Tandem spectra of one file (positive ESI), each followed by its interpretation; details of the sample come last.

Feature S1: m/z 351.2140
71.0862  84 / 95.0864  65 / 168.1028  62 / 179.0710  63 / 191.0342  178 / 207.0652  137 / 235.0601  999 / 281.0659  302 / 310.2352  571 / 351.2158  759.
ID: Best ion formula, uncertain: C18H32NaO5+. The call may need more than this one scan. Some main peaks are unassigned, so the spectrum may be mixed. Observed at 11.4 min.

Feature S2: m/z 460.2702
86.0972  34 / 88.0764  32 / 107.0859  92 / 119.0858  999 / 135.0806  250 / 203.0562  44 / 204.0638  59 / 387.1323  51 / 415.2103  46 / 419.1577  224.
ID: Small ions: 135.0806 C9H11O+, 119.0858 C9H11+, 107.0859 C8H11+. Formula candidates: C26H38NO6+, score 0.12. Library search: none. Observed at 11.5 min.

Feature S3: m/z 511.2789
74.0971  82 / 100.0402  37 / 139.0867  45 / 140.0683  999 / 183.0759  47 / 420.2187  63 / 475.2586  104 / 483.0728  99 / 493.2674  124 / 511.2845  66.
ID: Best ion formula, uncertain: C29H39N2O6+. This scan alone may not settle the call. Some main peaks are unassigned, so the spectrum may be mixed. Observed at 11.5 min.

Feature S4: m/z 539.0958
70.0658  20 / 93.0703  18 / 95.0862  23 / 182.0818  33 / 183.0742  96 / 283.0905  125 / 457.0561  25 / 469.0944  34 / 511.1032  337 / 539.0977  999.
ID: Neutral losses: CO to 511.1032. Small ions: 93.0703 C7H9+. No formula scored well. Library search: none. Observed at 11.5 min.

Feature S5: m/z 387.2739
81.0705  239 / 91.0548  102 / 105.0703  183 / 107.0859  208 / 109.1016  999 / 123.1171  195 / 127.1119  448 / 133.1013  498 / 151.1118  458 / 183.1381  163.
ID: Best ion formula, uncertain: C21H39O6+. Estimated probability 0.65. Observed at 11.5 min.
Annotated peaks: 183.1381 C11H19O2+; 151.1118 C10H15O+; 133.1013 C10H13+; 127.1119 C8H15O+; 123.1171 C9H15+; 109.1016 C8H13+; 107.0859 C8H11+; 105.0703 C8H9+; 91.0548 C7H7+; 81.0705 C6H9+

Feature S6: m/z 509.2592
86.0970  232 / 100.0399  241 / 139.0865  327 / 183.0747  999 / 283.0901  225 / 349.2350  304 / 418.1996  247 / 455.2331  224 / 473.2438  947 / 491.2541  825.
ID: Small ions: 139.0865 C7H11N2O+, 100.0399 C4H6NO2+, 86.0970 C5H12N+. No formula scored well. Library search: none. Observed at 11.5 min.

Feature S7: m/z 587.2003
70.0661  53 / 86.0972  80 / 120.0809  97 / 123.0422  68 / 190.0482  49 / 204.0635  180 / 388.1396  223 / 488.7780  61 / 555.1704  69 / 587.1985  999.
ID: Small ions: 120.0809 C8H10N+. Formula candidates: C30H32N2NaO9+, score 0.08. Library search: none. Observed at 11.5 min.

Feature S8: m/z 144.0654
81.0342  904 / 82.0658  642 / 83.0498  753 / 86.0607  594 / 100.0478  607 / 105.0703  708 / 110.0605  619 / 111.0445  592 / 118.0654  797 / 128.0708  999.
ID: Composition C6H10NO3+; not identified further. Observed at 11.6 min.

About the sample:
Species: Streptomyces clavuligerus
Study design: Streptomyces clavuligerus wild type and strains overexpressing frr, rpsL or rpsL variants (K88E, L90K, R94G) were grown on solid media and extracted with methanol or ethyl acetate. Untargeted LC-MS/MS and molecular networking were used to find specialized metabolites, including ones from silent gene clusters.
Run details: strain: ATCC 27064
Study: Streptomyces clavuligerus Lab
Accession: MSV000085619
